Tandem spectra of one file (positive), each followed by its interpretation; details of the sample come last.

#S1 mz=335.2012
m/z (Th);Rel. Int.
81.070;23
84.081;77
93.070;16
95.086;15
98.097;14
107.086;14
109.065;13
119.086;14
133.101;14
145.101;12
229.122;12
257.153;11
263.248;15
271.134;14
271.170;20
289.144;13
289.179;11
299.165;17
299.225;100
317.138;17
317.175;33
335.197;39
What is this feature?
Precursor loses HCl to 299.225. Low-mass fragments fit 119.086 C9H11+, 109.065 C7H9O+, 107.086 C8H11+, 98.097 C6H12N+, 95.086 C7H11+, 93.070 C7H9+, 84.081 C5H10N+, 81.070 C6H9+. Commonly read as 84.081 (lysine or pipecolate immonium), though other structures fit. It comes off at 7.4 min.

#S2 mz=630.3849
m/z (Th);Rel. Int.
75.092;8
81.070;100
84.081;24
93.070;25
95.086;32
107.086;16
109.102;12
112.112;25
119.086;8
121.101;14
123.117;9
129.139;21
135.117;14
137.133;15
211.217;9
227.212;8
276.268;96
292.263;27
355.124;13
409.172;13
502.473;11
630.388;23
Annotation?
Low-mass fragments fit 137.133 C10H17+, 135.117 C10H15+, 129.139 C7H17N2+, 123.117 C9H15+, 119.086 C9H11+, 112.112 C7H14N+, 109.102 C8H13+, 107.086 C8H11+, 95.086 C7H11+, 93.070 C7H9+, 84.081 C5H10N+, 81.070 C6H9+, 75.092 C3H11N2+. Commonly read as 84.081 (lysine or pipecolate immonium), though other structures fit. It comes off at 7.5 min.

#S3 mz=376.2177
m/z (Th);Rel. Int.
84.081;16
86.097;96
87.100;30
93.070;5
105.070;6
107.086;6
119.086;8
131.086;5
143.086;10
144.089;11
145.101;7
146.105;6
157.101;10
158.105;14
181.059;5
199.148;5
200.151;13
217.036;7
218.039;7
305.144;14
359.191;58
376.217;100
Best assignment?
Low-mass fragments fit 157.101 C12H13+, 143.086 C11H11+, 119.086 C9H11+, 107.086 C8H11+, 105.070 C8H9+, 93.070 C7H9+, 86.097 C5H12N+, 84.081 C5H10N+. Commonly read as 86.097 (leucine or isoleucine immonium), 84.081 (lysine or pipecolate immonium), though other structures fit. It comes off at 7.5 min.

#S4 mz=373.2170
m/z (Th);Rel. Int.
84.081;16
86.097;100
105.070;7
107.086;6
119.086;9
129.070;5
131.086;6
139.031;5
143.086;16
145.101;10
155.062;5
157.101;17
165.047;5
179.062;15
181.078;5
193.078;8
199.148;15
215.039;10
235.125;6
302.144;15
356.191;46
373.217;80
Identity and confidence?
Precursor loses NH3 to 356.191. Low-mass fragments fit 157.101 C12H13+, 143.086 C11H11+, 131.086 C10H11+, 119.086 C9H11+, 107.086 C8H11+, 105.070 C8H9+, 86.097 C5H12N+, 84.081 C5H10N+. Commonly read as 86.097 (leucine or isoleucine immonium), 84.081 (lysine or pipecolate immonium), though other structures fit. It comes off at 7.5 min.

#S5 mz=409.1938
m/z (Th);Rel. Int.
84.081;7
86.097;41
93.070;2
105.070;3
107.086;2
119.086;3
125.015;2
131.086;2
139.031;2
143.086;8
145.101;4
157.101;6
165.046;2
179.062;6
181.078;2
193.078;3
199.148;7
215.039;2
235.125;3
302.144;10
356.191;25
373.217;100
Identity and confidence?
Low-mass fragments fit 157.101 C12H13+, 143.086 C11H11+, 86.097 C5H12N+, 84.081 C5H10N+. Commonly read as 86.097 (leucine or isoleucine immonium), though other structures fit. It comes off at 7.5 min.

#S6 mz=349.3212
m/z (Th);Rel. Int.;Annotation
79.055;3;C6H7+
81.070;32;C6H9+
84.081;46;C5H10N+
86.097;6;C5H12N+
95.086;10;C7H11+
96.081;5;C6H10N+
98.097;30;C6H12N+
112.112;4;C7H14N+
125.108;5;C7H13N2+
137.133;9;C10H17+
138.128;2;C9H16N+
152.143;4;C10H18N+
154.159;6;C10H20N+
166.159;5;C11H20N+
193.170;6;C12H21N2+
194.178;4;
195.186;10;C12H23N2+
238.217;3;C15H28NO+
240.232;2;C15H30NO+
252.232;17;C16H30NO+ (loss of C6H11N)
280.250;3;
349.321;100;C22H41N2O+ precursor
Which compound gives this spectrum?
Best ion formula, uncertain: C22H41N2O+. The call may need more than this one scan. (p = 0.68). It comes off at 7.5 min.

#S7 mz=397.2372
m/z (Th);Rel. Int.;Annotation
81.070;6;C6H9+
105.070;7;C8H9+
119.086;8;C9H11+
131.086;8;C10H11+
133.101;6;
143.085;6;C11H11+
145.101;9;
147.080;6;C10H11O+
151.075;15;C9H11O2+
159.080;10;C11H11O+
161.096;5;C11H13O+
165.091;8;C10H13O2+
171.117;19;C13H15+
177.091;6;C11H13O2+
189.127;6;C13H17O+
199.112;11;C14H15O+
207.138;6;C13H19O2+
213.127;5;C15H17O+
217.122;7;C14H17O2+
242.130;6;
379.227;6;
397.237;100;C25H33O4+ precursor
Annotation?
Likely formula C25H32O4 ([M+H]+, ion C25H33O4+). Class: Prenol lipids. (p = 0.83). It comes off at 7.5 min.

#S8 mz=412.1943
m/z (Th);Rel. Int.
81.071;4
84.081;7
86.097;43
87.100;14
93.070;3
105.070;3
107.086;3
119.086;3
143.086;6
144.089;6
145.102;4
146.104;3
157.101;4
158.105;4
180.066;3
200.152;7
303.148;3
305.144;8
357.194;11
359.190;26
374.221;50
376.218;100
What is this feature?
Low-mass fragments fit 143.086 C11H11+, 86.097 C5H12N+, 84.081 C5H10N+. Commonly read as 86.097 (leucine or isoleucine immonium), though other structures fit. It comes off at 7.6 min.

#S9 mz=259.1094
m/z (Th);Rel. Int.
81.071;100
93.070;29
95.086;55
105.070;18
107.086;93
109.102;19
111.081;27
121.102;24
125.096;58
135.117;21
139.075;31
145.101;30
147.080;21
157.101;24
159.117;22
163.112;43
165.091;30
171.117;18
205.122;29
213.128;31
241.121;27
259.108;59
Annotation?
Low-mass fragments fit 171.117 C13H15+, 163.112 C11H15O+, 159.117 C12H15+, 157.101 C12H13+, 135.117 C10H15+, 125.096 C8H13O+, 111.081 C7H11O+, 109.102 C8H13+, 107.086 C8H11+, 105.070 C8H9+, 95.086 C7H11+, 93.070 C7H9+, 81.071 C6H9+. It comes off at 7.6 min.

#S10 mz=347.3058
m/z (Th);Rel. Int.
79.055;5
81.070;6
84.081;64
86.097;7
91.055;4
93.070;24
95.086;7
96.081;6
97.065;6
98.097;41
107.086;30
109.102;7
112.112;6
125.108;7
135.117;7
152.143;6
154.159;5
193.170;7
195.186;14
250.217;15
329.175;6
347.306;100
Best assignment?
Formula candidates: C22H39N2O+ (score 0.69, explains 96%). If right, neutral C22H38N2O, [M+H]+. If C22H39N2O+: main product ions: 250.217 C16H28NO+, 195.186 C12H23N2+, 193.170 C12H21N2+, 154.159 C10H20N+, 152.143 C10H18N+, 135.117 C10H15+, 125.108 C7H13N2+, 112.112 C7H14N+, 109.102 C8H13+, 107.086 C8H11+, 98.097 C6H12N+, 97.065 C6H9O+, 96.081 C6H10N+, 95.086 C7H11+, 93.070 C7H9+, 91.055 C7H7+, 86.097 C5H12N+, 84.081 C5H10N+, 81.070 C6H9+, 79.055 C6H7+. It comes off at 7.6 min.

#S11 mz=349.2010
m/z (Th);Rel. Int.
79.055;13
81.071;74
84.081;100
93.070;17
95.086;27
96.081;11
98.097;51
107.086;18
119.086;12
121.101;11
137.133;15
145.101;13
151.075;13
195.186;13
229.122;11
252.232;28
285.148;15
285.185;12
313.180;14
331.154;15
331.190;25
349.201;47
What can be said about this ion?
Precursor loses 2 H2O to 313.180. Low-mass fragments fit 137.133 C10H17+, 119.086 C9H11+, 107.086 C8H11+, 98.097 C6H12N+, 96.081 C6H10N+, 95.086 C7H11+, 93.070 C7H9+, 84.081 C5H10N+, 81.071 C6H9+, 79.055 C6H7+. Commonly read as 84.081 (lysine or pipecolate immonium), though other structures fit. It comes off at 7.7 min.

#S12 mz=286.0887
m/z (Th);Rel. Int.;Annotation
79.055;5;C6H7+
81.071;41;C6H9+
84.081;3;
93.070;10;C7H9+
95.086;16;C7H11+
105.070;4;
107.086;11;C8H11+
109.102;7;C8H13+
112.112;7;C7H14N+
119.086;4;
121.101;6;
126.128;5;C8H16N+
133.101;3;
135.117;6;
137.133;3;
143.154;7;
182.050;15;C6H8N5S+
194.050;59;C7H8N5S+ (loss of C4H9Cl)
214.228;5;
248.097;3;
250.112;100;C11H16N5S+ (loss of HCl)
279.279;3;
What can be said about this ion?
Best ion formula, uncertain: C11H17ClN5S+. This scan alone may not settle the call. (p = 0.84). It comes off at 7.7 min.

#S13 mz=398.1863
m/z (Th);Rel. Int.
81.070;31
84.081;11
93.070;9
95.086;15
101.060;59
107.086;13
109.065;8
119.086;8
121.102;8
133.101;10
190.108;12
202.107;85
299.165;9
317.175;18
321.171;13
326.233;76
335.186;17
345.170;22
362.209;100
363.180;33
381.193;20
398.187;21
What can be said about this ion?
Low-mass fragments fit 119.086 C9H11+, 109.065 C7H9O+, 107.086 C8H11+, 101.060 C5H9O2+, 95.086 C7H11+, 93.070 C7H9+, 84.081 C5H10N+, 81.070 C6H9+. It comes off at 7.7 min.

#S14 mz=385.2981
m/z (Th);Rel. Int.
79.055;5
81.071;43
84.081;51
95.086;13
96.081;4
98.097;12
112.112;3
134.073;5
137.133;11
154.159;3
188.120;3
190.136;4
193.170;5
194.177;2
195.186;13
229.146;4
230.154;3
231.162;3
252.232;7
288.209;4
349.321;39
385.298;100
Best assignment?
Low-mass fragments fit 154.159 C10H20N+, 137.133 C10H17+, 112.112 C7H14N+, 98.097 C6H12N+, 96.081 C6H10N+, 95.086 C7H11+, 84.081 C5H10N+, 81.071 C6H9+, 79.055 C6H7+. Commonly read as 84.081 (lysine or pipecolate immonium), though other structures fit. It comes off at 7.8 min.

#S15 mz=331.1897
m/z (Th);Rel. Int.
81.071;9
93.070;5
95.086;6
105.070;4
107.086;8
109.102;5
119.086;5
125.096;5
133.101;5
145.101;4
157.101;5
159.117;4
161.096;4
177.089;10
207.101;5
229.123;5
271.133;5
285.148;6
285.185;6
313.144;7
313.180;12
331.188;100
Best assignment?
Precursor loses H2O to 313.180, CH2O2 to 285.185, C2H6O to 285.148. Low-mass fragments fit 159.117 C12H15+, 157.101 C12H13+, 125.096 C8H13O+, 119.086 C9H11+, 109.102 C8H13+, 107.086 C8H11+, 105.070 C8H9+, 95.086 C7H11+, 93.070 C7H9+, 81.071 C6H9+. It comes off at 7.9 min.

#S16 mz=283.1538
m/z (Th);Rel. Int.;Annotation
81.070;5;C6H9+
83.050;5;C5H7O+
83.086;19;C6H11+
85.029;21;C4H5O2+
95.086;3;
97.029;3;
99.044;3;
107.086;53;C8H11+
121.101;5;
125.060;2;
125.096;100;C8H13O+
139.075;16;C8H11O2+
139.112;8;C9H15O+
141.055;25;C7H9O3+
145.101;13;
149.060;30;C9H9O2+
163.112;3;
165.091;7;C10H13O2+
181.122;43;C11H17O2+
187.112;8;C13H15O+ (loss of C2H8O4)
205.122;23;C13H17O2+ (loss of C2H6O3)
223.133;69;C13H19O3+ (loss of C2H4O2)
Identity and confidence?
Likely formula C15H22O5 ([M+H]+, ion C15H23O5+). (p = 0.89). It comes off at 7.9 min.

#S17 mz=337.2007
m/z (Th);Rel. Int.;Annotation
81.070;4;C6H9+
95.086;4;
97.029;31;C5H5O2+
119.086;5;C9H11+
123.081;6;C8H11O+
129.055;4;C6H9O3+
133.101;5;
145.101;3;
151.075;38;C9H11O2+
161.096;5;C11H13O+
171.117;4;C13H15+
175.112;7;C12H15O+
179.071;5;C10H11O3+
189.127;12;C13H17O+
207.138;19;C13H19O2+
217.123;6;C14H17O2+
235.133;100;C14H19O3+
245.154;3;
305.174;8;
319.154;5;
319.190;5;
337.201;96;C19H29O5+ precursor
Which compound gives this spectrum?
Likely formula C19H28O5 ([M+H]+, ion C19H29O5+). (p = 0.84). It comes off at 7.9 min.

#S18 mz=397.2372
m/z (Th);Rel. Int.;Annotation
81.070;22;C6H9+
93.070;10;C7H9+
95.086;13;C7H11+
105.070;9;C8H9+
107.086;8;C8H11+
119.086;12;C9H11+
121.101;10;
131.086;9;C10H11+
133.101;7;
140.144;8;
143.085;8;C11H11+
145.101;11;
151.075;14;C9H11O2+
159.080;9;C11H11O+
161.096;8;C11H13O+
165.091;10;C10H13O2+
171.117;20;C13H15+
177.091;8;C11H13O2+
199.112;12;C14H15O+
217.122;9;C14H17O2+
361.358;70;
397.239;100;C25H33O4+ precursor
What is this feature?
Best ion formula, uncertain: C25H33O4+. (p = 0.82). It comes off at 8.0 min.

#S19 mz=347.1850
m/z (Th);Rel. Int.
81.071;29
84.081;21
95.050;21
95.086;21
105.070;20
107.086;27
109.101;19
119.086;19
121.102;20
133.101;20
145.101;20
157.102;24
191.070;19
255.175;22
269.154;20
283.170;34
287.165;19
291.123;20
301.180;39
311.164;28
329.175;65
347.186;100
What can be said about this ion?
Precursor loses H2O to 329.175, 2 H2O to 311.164, CH2O2 to 301.180, CH2O2 + H2O to 283.170. Low-mass fragments fit 157.102 C12H13+, 119.086 C9H11+, 109.101 C8H13+, 107.086 C8H11+, 105.070 C8H9+, 95.086 C7H11+, 95.050 C6H7O+, 84.081 C5H10N+, 81.071 C6H9+. Commonly read as 84.081 (lysine or pipecolate immonium), though other structures fit. It comes off at 8.0 min.

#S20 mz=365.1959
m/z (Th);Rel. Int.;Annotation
79.055;23;C6H7+
81.071;36;C6H9+
93.070;26;C7H9+
105.070;25;C8H9+
107.086;27;C8H11+
109.065;24;C7H9O+
125.060;23;C7H9O2+
133.101;23;
139.076;28;C8H11O2+
147.117;36;C11H15+
214.159;32;
217.122;28;C14H17O2+
231.179;24;
273.185;41;C18H25O2+ (loss of C2H4O4)
283.170;22;C19H23O2+ (loss of CH6O4)
291.195;36;
301.180;52;C19H25O3+ (loss of CH2O2 + H2O)
319.190;34;C19H27O4+ (loss of CH2O2)
335.235;100;
335.736;28;
347.186;93;C20H27O5+ (loss of H2O)
365.196;24;C20H29O6+ precursor
Identity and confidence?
Likely formula C20H28O6 ([M+H]+, ion C20H29O6+). (p = 0.81). It comes off at 8.0 min.

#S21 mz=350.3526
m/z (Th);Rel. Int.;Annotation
75.092;12;C3H11N2+
79.055;8;C6H7+
81.071;71;C6H9+
84.081;24;C5H10N+
93.071;11;C7H9+
95.086;27;C7H11+
107.086;9;C8H11+
112.112;56;C7H14N+
126.128;23;C8H16N+
129.139;35;C7H17N2+
143.154;21;C8H19N2+
197.201;7;C12H25N2+
214.228;17;C12H28N3+
269.154;8;
276.268;14;C19H34N+ (loss of C3H10N2)
279.279;23;C18H35N2+ (loss of C4H9N)
287.165;10;
315.159;15;
315.196;9;
332.738;13;
333.170;15;
350.353;100;C22H44N3+ precursor
Annotation?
Tentatively CC(C)=CCCC(C)=CCCC(C)=CCNCCCNCCCCN or a related isomer (C22H43N3, [M+H]+). (p = 0.51). It comes off at 8.1 min.

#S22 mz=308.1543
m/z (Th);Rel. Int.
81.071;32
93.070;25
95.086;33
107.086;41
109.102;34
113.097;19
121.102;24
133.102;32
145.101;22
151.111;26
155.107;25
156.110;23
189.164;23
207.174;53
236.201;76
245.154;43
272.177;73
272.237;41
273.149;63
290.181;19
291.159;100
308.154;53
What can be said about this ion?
Precursor loses HCl to 272.177. Low-mass fragments fit 113.097 C7H13O+, 109.102 C8H13+, 107.086 C8H11+, 95.086 C7H11+, 93.070 C7H9+, 81.071 C6H9+. It comes off at 8.2 min.

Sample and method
Source given for the study: environmental samples
Mass spectrometer: Q Exactive
Preparation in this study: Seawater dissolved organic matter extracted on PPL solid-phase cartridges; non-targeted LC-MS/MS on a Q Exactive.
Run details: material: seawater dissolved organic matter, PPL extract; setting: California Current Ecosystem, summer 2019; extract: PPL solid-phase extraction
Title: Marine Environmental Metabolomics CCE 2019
